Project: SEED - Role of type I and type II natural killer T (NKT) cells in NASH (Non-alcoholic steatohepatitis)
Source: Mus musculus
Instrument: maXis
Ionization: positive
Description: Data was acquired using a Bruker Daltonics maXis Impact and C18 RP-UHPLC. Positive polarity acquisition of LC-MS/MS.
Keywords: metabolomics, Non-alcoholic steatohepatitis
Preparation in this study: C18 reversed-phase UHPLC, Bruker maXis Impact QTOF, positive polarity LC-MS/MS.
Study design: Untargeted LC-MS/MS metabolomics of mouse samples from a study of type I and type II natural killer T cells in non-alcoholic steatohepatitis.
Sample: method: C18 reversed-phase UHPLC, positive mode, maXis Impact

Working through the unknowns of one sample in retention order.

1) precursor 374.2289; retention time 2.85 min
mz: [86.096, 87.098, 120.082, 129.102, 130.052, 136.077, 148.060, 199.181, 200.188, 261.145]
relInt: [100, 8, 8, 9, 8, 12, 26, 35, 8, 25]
annotation: ["C5H12N+", null, null, "C6H13N2O+", null, "C8H10NO+", "C5H10NO4+", "C11H23N2O+", null, "C11H21N2O5+"]
Annotation: [M+H]+ of C17H31N3O6; a weak lead is Leu-Ile-Glu, CCC(C)C(NC(=O)C(N)CC(C)C)C(=O)NC(CCC(=O)O)C(=O)O or something close to it.

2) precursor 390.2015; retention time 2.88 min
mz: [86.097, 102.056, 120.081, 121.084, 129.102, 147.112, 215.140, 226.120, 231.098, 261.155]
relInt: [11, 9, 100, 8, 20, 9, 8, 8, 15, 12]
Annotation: Small ions: 120.081 C8H10N+, 102.056 C4H8NO2+, 86.097 C5H12N+. Often a marker: 120.081 (phenylalanine immonium); isomers are possible. No formula scored well. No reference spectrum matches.

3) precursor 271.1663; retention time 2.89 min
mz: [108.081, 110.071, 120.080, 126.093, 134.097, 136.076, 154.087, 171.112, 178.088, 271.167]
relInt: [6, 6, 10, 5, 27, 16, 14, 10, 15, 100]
annotation: ["C7H10N+", null, "C8H10N+", null, "C9H12N+", "C8H10NO+", "C8H12NO2+", null, "C10H12NO2+", "C13H23N2O4+ precursor"]
Annotation: Ion formula probably C13H23N2O4+.

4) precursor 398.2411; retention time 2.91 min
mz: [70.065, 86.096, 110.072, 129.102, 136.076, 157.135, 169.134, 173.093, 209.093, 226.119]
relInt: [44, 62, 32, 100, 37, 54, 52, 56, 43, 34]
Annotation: Small ions: 173.093 C7H13N2O3+, 157.135 C8H17N2O+, 86.096 C5H12N+, 70.065 C4H8N+. Often a marker: 86.096 (leucine or isoleucine immonium), 70.065 (proline immonium); isomers are possible. Candidate ion formulas, none certain: C18H32N5O5+ 0.08. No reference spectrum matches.

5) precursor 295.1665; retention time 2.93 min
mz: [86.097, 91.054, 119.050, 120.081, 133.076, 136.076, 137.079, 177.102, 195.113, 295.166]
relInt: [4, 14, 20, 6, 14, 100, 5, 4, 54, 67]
annotation: ["C5H12N+", "C7H7+", "C8H7O+", "C8H10N+", "C8H9N2+", "C8H10NO+", null, "C10H13N2O+", "C10H15N2O2+", "C15H23N2O4+ precursor"]
Annotation: Likely H-Tyr-Leu-OH, CC(C)CC(NC(=O)C(N)Cc1ccc(O)cc1)C(=O)O or a close isomer (C15H22N2O4, [M+H]+). Class: Carboxylic acids and derivatives.
Chance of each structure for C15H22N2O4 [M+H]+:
  H-Tyr-Ile-OH, CCC(C)C(NC(=O)C(N)Cc1ccc(O)cc1)C(=O)O, p=15%
  H-Tyr-Leu-OH, CC(C)CC(NC(=O)C(N)Cc1ccc(O)cc1)C(=O)O, p=9%
  other, p=76%

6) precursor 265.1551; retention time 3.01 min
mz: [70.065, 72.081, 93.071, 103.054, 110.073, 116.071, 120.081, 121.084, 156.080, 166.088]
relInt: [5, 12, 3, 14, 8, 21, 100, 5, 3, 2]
annotation: ["C4H8N+", "C4H10N+", null, "C8H7+", null, "C5H10NO2+", "C8H10N+", null, null, null]
Annotation: Ion C14H21N2O3+, likely [M+H]+ of C14H20N2O3; structure open. Class: Carboxylic acids and derivatives.
Chance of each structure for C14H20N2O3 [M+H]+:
  Valylphenylalanine, CC(C)C(N)C(=O)NC(Cc1ccccc1)C(=O)O, p=10%
  other, p=90%

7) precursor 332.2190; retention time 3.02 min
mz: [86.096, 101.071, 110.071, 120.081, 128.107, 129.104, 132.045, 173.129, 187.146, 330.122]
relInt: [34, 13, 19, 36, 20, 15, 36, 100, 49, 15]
annotation: ["C5H12N+", "C4H9N2O+", "C5H8N3+", "C8H10N+", "C7H14NO+", "C6H13N2O+", "C8H6NO+", "C8H17N2O2+", null, null]
Annotation: Ion C15H30N3O5+, likely [M+H]+ of C15H29N3O5; structure open.
Chance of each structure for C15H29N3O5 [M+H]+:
  Thr-Val-Ile, CCC(C)C(NC(=O)C(NC(=O)C(N)C(C)O)C(C)C)C(=O)O, p=19%
  Thr-Val-Leu, CC(C)CC(NC(=O)C(NC(=O)C(N)C(C)O)C(C)C)C(=O)O, p=17%
  other, p=64%

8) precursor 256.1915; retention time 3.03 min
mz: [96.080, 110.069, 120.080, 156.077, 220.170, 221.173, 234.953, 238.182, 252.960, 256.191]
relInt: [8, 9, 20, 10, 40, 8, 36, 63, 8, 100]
annotation: [null, null, "C8H10N+", null, "C14H22NO+", null, null, "C14H24NO2+", null, "C14H26NO3+ precursor"]
Annotation: Ion formula probably C14H26NO3+.

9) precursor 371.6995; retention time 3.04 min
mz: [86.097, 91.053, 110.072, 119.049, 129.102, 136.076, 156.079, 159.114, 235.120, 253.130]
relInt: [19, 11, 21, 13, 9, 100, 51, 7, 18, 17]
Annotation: Small ions: 86.097 C5H12N+. Often a marker: 86.097 (leucine or isoleucine immonium); isomers are possible. No formula scored well. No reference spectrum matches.

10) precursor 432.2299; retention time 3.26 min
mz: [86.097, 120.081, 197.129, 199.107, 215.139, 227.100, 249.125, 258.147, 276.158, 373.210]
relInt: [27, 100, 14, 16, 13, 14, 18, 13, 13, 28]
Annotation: Small ions: 120.081 C8H10N+, 86.097 C5H12N+. Often a marker: 120.081 (phenylalanine immonium), 86.097 (leucine or isoleucine immonium); isomers are possible. No formula scored well. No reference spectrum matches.

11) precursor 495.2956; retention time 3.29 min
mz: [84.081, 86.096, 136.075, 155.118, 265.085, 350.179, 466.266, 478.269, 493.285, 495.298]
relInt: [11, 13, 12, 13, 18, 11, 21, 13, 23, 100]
annotation: ["C5H10N+", null, "C6H8N4+•", "C8H15N2O+", "C15H11N3O2+•", "C25H22N2+•", null, "C28H36N3O4+", null, "C28H39N4O4+ precursor"]
Annotation: Ion formula probably C28H39N4O4+. A better scan would help confirm this.

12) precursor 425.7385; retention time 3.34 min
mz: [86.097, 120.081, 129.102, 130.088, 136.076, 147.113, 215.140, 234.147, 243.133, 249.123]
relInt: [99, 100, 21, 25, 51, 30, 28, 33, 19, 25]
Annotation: Small ions: 147.113 C6H15N2O2+, 130.088 C6H12NO2+, 120.081 C8H10N+, 86.097 C5H12N+. Often a marker: 120.081 (phenylalanine immonium), 86.097 (leucine or isoleucine immonium); isomers are possible. No formula scored well. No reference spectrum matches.

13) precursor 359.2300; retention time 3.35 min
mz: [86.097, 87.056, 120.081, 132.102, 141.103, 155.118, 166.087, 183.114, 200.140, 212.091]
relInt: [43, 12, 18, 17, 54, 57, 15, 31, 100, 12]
annotation: ["C5H12N+", "C3H7N2O+", "C8H10N+", "C6H14NO2+", "C7H13N2O+", "C8H15N2O+", "C9H12NO2+", "C9H15N2O2+", "C9H18N3O2+", "C8H12N4O3+•"]
Annotation: Ion C16H31N4O5+, likely [M+H]+ of C16H30N4O5; structure open. Class: Polypeptides.
Chance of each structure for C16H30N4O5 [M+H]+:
  Asn-Leu-Leu, CC(C)CC(NC(=O)C(CC(C)C)NC(=O)C(N)CC(N)=O)C(=O)O, p=30%
  other, p=70%

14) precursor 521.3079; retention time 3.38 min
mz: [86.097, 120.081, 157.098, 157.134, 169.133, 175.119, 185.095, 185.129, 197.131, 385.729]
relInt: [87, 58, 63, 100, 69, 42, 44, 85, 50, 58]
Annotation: Small ions: 157.134 C8H17N2O+, 120.081 C8H10N+, 86.097 C5H12N+. Often a marker: 120.081 (phenylalanine immonium), 86.097 (leucine or isoleucine immonium); isomers are possible. No formula scored well. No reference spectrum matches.

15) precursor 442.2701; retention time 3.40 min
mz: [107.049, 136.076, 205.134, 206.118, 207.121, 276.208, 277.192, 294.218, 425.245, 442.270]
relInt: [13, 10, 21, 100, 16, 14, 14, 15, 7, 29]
annotation: ["C7H7O+", "C8H10NO+", "C12H17N2O+", "C12H16NO2+", null, "C16H26N3O+", "C16H25N2O2+", "C16H28N3O2+", "C25H33N2O4+", "C25H36N3O4+ precursor"]
Annotation: Ion C25H36N3O4+, likely [M+H]+ of C25H35N3O4; structure open. Class: Phenols.
Chance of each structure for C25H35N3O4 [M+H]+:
  NCCCCN(CCCNC(=O)CCc1ccc(O)cc1)C(=O)CCc1ccc(O)cc1 (in silico), p=11%
  O=C(CCc1ccc(O)cc1)NCCCCNCCCNC(=O)CCc1ccc(O)cc1 (in silico), p=5%
  other, p=84%

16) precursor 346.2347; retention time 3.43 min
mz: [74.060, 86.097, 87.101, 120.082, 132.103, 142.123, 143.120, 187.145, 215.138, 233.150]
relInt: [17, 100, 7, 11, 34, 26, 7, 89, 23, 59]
annotation: ["C3H8NO+", "C5H12N+", null, "C8H10N+", "C6H14NO2+", "C8H16NO+", null, "C9H19N2O2+", null, "C10H21N2O4+"]
Annotation: [M+H]+ of C16H31N3O5; a weak lead is Thr-Leu-Ile, CCC(C)C(NC(=O)C(CC(C)C)NC(=O)C(N)C(C)O)C(=O)O or something close to it. Class: Polypeptides.
Chance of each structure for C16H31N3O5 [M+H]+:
  Thr-Ile-Ile, CCC(C)C(NC(=O)C(NC(=O)C(N)C(C)O)C(C)CC)C(=O)O, p=13%
  Thr-Ile-Leu, CCC(C)C(NC(=O)C(N)C(C)O)C(=O)NC(CC(C)C)C(=O)O, p=7%
  Thr-Leu-Ile, CCC(C)C(NC(=O)C(CC(C)C)NC(=O)C(N)C(C)O)C(=O)O, p=5%
  other, p=75%

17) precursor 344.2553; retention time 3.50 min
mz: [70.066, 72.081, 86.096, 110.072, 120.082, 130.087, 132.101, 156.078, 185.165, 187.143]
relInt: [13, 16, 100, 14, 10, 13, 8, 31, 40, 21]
annotation: ["C4H8N+", "C4H10N+", "C5H12N+", "C5H8N3+", "C8H10N+", "C6H12NO2+", null, "C6H10N3O2+", "C10H21N2O+", null]
Annotation: [M+H]+ of C17H33N3O4; a weak lead is Val-Leu-Ile, CCC(C)C(NC(=O)C(CC(C)C)NC(=O)C(N)C(C)C)C(=O)O or something close to it. Class: Polypeptides.
Chance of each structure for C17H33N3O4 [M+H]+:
  Val-Ile-Ile, CCC(C)C(NC(=O)C(NC(=O)C(N)C(C)C)C(C)CC)C(=O)O, p=6%
  Val-Ile-Leu, CCC(C)C(NC(=O)C(N)C(C)C)C(=O)NC(CC(C)C)C(=O)O, p=4%
  Val-Leu-Ile, CCC(C)C(NC(=O)C(CC(C)C)NC(=O)C(N)C(C)C)C(=O)O, p=3%
  other, p=87%

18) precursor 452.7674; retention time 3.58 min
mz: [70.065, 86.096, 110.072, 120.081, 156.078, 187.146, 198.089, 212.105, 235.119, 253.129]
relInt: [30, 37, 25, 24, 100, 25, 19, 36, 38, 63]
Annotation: Small ions: 120.081 C8H10N+, 86.096 C5H12N+, 70.065 C4H8N+. Often a marker: 120.081 (phenylalanine immonium), 86.096 (leucine or isoleucine immonium), 70.065 (proline immonium); isomers are possible. No formula scored well. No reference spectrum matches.

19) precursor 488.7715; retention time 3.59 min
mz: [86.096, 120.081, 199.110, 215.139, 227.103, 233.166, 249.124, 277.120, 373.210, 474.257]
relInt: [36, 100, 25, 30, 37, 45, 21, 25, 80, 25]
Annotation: Small ions: 120.081 C8H10N+, 86.096 C5H12N+. Often a marker: 120.081 (phenylalanine immonium), 86.096 (leucine or isoleucine immonium); isomers are possible. No formula scored well. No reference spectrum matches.

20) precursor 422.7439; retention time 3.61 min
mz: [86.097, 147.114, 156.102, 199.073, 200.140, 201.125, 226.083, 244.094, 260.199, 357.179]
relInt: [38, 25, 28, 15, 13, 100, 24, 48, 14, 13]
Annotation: Small ions: 86.097 C5H12N+. Often a marker: 86.097 (leucine or isoleucine immonium); isomers are possible. No formula scored well. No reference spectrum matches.

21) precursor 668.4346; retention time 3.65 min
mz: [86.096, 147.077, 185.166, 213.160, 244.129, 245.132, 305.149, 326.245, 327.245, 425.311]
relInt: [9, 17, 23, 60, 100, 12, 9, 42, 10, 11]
annotation: ["C5H12N+", "C5H11N2O3+", "C10H21N2O+", "C11H21N2O2+", "C10H18N3O4+", null, null, "C17H32N3O3+", "C21H31N2O+", null]
Annotation: Ion C32H58N7O8+, likely [M+H]+ of C32H57N7O8; structure open.

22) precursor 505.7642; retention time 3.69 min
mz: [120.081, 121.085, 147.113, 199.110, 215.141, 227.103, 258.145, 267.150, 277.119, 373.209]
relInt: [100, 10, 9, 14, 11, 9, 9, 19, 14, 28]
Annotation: Small ions: 147.113 C6H15N2O2+, 120.081 C8H10N+. Often a marker: 120.081 (phenylalanine immonium); isomers are possible. No formula scored well. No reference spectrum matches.

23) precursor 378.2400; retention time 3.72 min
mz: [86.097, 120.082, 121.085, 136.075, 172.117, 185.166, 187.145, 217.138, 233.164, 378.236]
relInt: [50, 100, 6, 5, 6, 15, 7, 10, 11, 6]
annotation: ["C5H12N+", "C8H10N+", null, null, null, "C10H21N2O+", "C9H19N2O2+", null, null, "C20H32N3O4+ precursor"]
Annotation: [M+H]+ of C20H31N3O4; a weak lead is Val-Ile-Phe, CCC(C)C(NC(=O)C(N)C(C)C)C(=O)NC(Cc1ccccc1)C(=O)O or something close to it. Class: Polypeptides.
Chance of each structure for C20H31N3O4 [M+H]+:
  Val-Leu-Phe, CC(C)CC(NC(=O)C(N)C(C)C)C(=O)NC(Cc1ccccc1)C(=O)O, p=19%
  Val-Ile-Phe, CCC(C)C(NC(=O)C(N)C(C)C)C(=O)NC(Cc1ccccc1)C(=O)O, p=8%
  other, p=73%

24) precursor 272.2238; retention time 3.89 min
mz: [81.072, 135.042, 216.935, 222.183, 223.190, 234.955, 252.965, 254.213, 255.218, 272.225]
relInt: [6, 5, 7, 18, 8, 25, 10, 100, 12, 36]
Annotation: Losses from the precursor: H2O to 254.213. Candidate ion formulas, none certain: C15H30NO3+ 0.84. Top candidate: [M+H]+ of C15H29NO3. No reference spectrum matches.

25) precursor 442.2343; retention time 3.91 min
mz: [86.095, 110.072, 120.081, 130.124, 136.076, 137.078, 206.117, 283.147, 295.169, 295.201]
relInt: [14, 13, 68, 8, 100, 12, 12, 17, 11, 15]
annotation: [null, "C5H8N3+", "C8H10N+", null, "C8H10NO+", null, null, null, null, "C16H27N2O3+"]
Annotation: Ion C24H32N3O5+, likely [M+H]+ of C24H31N3O5; structure open. Class: Carboxylic acids and derivatives.
Chance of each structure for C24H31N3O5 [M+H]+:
  Tyr-Phe-Leu, CC(C)CC(NC(=O)C(Cc1ccccc1)NC(=O)C(N)Cc1ccc(O)cc1)C(=O)O, p=9%
  Phe-Tyr-Leu, CC(C)CC(NC(=O)C(Cc1ccc(O)cc1)NC(=O)C(N)Cc1ccccc1)C(=O)O, p=8%
  Phe-Tyr-Ile, CCC(C)C(NC(=O)C(Cc1ccc(O)cc1)NC(=O)C(N)Cc1ccccc1)C(=O)O, p=6%
  Tyr-Phe-Ile, CCC(C)C(NC(=O)C(Cc1ccccc1)NC(=O)C(N)Cc1ccc(O)cc1)C(=O)O, p=4%
  other, p=73%

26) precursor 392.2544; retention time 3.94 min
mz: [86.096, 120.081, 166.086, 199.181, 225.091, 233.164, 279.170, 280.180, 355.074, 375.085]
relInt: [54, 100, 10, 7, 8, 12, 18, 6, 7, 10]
annotation: ["C5H12N+", "C8H10N+", "C9H12NO2+", "C11H23N2O+", null, null, "C15H23N2O3+", null, null, null]
Annotation: [M+H]+ of C21H33N3O4; a weak lead is Leu-Ile-Phe, CCC(C)C(NC(=O)C(N)CC(C)C)C(=O)NC(Cc1ccccc1)C(=O)O or something close to it.
Chance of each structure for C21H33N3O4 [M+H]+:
  Leu-Leu-Phe, CC(C)CC(N)C(=O)NC(CC(C)C)C(=O)NC(Cc1ccccc1)C(=O)O, p=23%
  Ile-Leu-Phe, CCC(C)C(N)C(=O)NC(CC(C)C)C(=O)NC(Cc1ccccc1)C(=O)O, p=4%
  Leu-Ile-Phe, CCC(C)C(NC(=O)C(N)CC(C)C)C(=O)NC(Cc1ccccc1)C(=O)O, p=3%
  other, p=70%

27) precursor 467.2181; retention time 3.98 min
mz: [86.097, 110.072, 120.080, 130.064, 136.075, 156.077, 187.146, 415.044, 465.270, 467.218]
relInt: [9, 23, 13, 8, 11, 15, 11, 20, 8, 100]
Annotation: Ion formula probably C24H32N2NaO6+. Another ion of the same compound would help confirm this.

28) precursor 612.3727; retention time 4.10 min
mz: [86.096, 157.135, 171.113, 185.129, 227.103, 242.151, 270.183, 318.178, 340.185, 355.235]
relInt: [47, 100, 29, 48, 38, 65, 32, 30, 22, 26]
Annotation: Small ions: 157.135 C8H17N2O+, 86.096 C5H12N+. Often a marker: 86.096 (leucine or isoleucine immonium); isomers are possible. No formula scored well. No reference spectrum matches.

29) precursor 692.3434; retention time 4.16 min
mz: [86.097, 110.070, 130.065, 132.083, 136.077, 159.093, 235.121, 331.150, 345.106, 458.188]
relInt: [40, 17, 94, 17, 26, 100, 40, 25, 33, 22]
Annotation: Small ions: 136.077 C8H10NO+, 130.065 C9H8N+, 86.097 C5H12N+. Often a marker: 136.077 (tyrosine immonium), 130.065 (indole methylene), 86.097 (leucine or isoleucine immonium); isomers are possible. No formula scored well. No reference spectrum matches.

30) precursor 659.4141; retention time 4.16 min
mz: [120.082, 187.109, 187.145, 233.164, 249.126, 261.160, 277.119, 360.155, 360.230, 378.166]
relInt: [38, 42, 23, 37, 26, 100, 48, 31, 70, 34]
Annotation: Small ions: 120.082 C8H10N+. Often a marker: 120.082 (phenylalanine immonium); isomers are possible. No formula scored well. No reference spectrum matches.
